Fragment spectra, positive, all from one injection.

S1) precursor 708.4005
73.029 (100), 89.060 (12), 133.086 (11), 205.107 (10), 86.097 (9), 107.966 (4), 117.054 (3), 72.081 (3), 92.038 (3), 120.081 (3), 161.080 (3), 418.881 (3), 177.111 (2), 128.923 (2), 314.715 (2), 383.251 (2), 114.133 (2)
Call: Low-mass fragments fit 89.060 C4H9O2+, 86.097 C5H12N+, 73.029 C3H5O2+. Retention time: 11.2 min.

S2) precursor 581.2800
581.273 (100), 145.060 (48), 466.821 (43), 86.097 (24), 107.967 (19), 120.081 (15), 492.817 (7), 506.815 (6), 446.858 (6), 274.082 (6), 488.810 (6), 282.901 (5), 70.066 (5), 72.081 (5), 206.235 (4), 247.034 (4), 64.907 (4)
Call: Low-mass fragments fit 120.081 C8H10N+, 86.097 C5H12N+, 72.081 C4H10N+, 70.066 C4H8N+. Retention time: 10.9 min.

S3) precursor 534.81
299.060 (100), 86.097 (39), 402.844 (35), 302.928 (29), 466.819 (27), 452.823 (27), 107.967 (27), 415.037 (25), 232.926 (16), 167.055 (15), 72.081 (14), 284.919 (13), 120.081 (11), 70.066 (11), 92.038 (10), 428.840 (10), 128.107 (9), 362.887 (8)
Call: Reads as inorganic or metal-containing ion. Retention time: 10.9 min.

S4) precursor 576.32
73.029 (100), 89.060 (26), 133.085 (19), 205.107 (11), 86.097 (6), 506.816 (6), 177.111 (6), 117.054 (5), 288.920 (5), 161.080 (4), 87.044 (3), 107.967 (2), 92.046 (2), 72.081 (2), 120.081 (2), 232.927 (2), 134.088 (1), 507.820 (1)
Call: Low-mass fragments fit 117.054 C5H9O3+, 89.060 C4H9O2+, 86.097 C5H12N+, 73.029 C3H5O2+. Retention time: 11.1 min.

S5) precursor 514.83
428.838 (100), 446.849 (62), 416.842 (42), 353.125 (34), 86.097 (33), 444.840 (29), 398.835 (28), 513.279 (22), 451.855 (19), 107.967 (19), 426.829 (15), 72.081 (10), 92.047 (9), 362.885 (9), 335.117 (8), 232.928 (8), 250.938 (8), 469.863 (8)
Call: Reads as inorganic or metal-containing ion. Retention time: 10.7 min.

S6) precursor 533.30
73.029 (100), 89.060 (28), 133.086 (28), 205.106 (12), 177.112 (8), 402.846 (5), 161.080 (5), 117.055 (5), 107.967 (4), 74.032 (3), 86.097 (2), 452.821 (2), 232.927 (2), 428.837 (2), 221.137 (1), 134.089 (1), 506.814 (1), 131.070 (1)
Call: Low-mass fragments fit 89.060 C4H9O2+, 73.029 C3H5O2+. Retention time: 11.0 min.

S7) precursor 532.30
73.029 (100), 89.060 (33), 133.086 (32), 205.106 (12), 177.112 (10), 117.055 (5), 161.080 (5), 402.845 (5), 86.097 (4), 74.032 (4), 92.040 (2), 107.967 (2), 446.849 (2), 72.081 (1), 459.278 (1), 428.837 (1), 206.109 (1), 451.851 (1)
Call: Low-mass fragments fit 117.055 C5H9O3+, 89.060 C4H9O2+, 73.029 C3H5O2+. Retention time: 11.0 min.

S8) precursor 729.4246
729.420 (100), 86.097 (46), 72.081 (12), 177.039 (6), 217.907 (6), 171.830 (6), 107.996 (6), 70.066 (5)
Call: Low-mass fragments fit 86.097 C5H12N+, 72.081 C4H10N+, 70.066 C4H8N+. Retention time: 10.8 min.

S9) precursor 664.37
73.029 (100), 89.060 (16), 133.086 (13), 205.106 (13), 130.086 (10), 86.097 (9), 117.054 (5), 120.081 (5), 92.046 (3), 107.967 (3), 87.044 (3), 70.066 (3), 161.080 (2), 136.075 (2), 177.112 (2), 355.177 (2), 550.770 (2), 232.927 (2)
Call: Low-mass fragments fit 89.060 C4H9O2+, 86.097 C5H12N+, 73.029 C3H5O2+. Retention time: 11.2 min.

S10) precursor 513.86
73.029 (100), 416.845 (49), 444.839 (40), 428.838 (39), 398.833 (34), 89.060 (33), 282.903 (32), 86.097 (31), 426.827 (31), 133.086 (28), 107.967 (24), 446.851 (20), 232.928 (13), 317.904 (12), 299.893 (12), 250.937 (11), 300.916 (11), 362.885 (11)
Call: Low-mass fragments fit 89.060 C4H9O2+, 86.097 C5H12N+, 73.029 C3H5O2+. Retention time: 11.0 min.

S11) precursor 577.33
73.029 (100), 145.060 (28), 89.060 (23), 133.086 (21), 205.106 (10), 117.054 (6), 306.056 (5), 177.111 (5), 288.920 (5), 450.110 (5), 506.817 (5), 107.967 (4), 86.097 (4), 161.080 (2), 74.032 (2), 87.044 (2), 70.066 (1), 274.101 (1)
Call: Low-mass fragments fit 117.054 C5H9O3+, 89.060 C4H9O2+, 73.029 C3H5O2+. Retention time: 11.1 min.

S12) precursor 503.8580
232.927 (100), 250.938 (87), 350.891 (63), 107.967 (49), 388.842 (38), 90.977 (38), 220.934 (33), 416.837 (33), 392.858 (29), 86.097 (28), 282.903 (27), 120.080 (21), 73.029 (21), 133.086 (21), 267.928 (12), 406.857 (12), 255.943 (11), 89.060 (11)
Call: Reads as inorganic or metal-containing ion. Retention time: 10.8 min.

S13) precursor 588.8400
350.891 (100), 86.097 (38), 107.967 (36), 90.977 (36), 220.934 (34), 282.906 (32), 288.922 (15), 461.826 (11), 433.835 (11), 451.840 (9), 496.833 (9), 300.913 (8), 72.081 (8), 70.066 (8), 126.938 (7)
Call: Reads as inorganic or metal-containing ion. Retention time: 11.2 min.

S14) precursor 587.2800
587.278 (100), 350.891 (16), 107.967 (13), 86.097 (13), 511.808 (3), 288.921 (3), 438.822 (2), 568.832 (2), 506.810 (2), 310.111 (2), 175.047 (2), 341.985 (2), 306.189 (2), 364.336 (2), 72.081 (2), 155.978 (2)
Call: Low-mass fragments fit 86.097 C5H12N+, 72.081 C4H10N+. Retention time: 11.0 min.

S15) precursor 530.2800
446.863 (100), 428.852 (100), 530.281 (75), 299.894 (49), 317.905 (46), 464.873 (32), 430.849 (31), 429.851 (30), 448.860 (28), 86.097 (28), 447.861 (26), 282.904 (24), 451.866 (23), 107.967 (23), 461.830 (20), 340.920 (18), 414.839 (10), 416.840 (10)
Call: Low-mass fragments fit 86.097 C5H12N+. Retention time: 10.9 min.

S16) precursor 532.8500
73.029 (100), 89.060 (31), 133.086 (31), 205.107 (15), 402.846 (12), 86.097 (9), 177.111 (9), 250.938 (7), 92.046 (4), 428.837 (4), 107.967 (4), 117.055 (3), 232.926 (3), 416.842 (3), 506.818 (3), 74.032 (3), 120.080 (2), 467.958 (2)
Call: Low-mass fragments fit 89.060 C4H9O2+, 86.097 C5H12N+, 73.029 C3H5O2+. Retention time: 11.0 min.

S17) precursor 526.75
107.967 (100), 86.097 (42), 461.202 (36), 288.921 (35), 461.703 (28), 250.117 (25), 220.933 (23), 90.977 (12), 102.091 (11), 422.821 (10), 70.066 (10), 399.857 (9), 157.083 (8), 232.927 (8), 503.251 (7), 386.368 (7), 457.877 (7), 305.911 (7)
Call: Reads as inorganic or metal-containing ion. Retention time: 11.0 min.

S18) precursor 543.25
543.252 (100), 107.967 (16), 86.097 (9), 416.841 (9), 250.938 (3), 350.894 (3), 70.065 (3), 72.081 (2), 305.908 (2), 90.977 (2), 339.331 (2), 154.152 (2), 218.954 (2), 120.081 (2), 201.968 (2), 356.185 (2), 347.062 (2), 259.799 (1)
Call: Low-mass fragments fit 120.081 C8H10N+, 86.097 C5H12N+, 72.081 C4H10N+, 70.065 C4H8N+. Retention time: 11.0 min.

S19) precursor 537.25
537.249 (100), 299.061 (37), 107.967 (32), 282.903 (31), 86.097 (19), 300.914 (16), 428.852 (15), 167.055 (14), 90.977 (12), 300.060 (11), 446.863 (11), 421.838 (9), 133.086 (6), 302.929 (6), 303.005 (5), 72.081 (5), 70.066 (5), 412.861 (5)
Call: Low-mass fragments fit 86.097 C5H12N+, 72.081 C4H10N+, 70.066 C4H8N+. Retention time: 10.9 min.

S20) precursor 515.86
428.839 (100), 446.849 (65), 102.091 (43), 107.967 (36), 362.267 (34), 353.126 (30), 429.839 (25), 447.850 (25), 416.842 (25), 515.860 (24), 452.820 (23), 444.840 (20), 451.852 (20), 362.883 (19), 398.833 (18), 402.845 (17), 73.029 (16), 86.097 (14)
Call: Reads as inorganic or metal-containing ion. Retention time: 11.2 min.

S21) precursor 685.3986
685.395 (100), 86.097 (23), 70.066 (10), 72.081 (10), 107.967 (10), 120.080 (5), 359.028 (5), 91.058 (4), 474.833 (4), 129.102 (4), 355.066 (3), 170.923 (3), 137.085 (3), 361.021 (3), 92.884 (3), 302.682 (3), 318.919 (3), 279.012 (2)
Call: Low-mass fragments fit 120.080 C8H10N+, 86.097 C5H12N+, 72.081 C4H10N+, 70.066 C4H8N+. Retention time: 10.7 min.

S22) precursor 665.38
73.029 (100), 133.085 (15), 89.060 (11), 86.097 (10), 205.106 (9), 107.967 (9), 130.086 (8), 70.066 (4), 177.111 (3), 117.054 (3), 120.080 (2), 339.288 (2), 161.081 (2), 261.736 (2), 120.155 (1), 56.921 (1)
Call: Best ion formula, uncertain: C28H58NO16+. What was isolated is the M+1 isotope of that ion. Retention time: 11.2 min.

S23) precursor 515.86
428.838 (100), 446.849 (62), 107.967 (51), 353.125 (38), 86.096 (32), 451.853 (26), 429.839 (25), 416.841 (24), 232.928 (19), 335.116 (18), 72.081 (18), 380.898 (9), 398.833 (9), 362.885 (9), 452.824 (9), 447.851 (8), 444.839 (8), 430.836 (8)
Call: Reads as inorganic or metal-containing ion. Retention time: 10.7 min.

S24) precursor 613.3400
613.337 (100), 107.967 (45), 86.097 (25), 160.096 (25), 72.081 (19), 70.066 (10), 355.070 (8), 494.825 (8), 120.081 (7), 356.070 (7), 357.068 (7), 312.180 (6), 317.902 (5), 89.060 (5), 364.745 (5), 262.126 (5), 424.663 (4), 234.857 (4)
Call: Low-mass fragments fit 120.081 C8H10N+, 89.060 C4H9O2+, 86.097 C5H12N+, 72.081 C4H10N+, 70.066 C4H8N+. Retention time: 10.8 min.

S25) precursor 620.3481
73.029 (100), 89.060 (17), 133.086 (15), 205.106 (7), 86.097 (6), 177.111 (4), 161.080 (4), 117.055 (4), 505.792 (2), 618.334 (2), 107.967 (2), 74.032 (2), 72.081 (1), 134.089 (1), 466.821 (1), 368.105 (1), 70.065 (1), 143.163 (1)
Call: Low-mass fragments fit 89.060 C4H9O2+, 86.097 C5H12N+, 73.029 C3H5O2+. Retention time: 11.1 min.

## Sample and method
Organism or sample type: Nostoc punctiforme
MS platform: Q Exactive
Preparation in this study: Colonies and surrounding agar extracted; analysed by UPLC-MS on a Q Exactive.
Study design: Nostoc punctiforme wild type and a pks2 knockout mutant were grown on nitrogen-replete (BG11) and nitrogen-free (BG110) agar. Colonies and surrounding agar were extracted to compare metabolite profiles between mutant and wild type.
Sample: strain: ATCC 29133 (PCC 73102); extract: colony and surrounding agar; genotype: pks2 knockout
Project: Nostoc punctiforme ATCC 29133
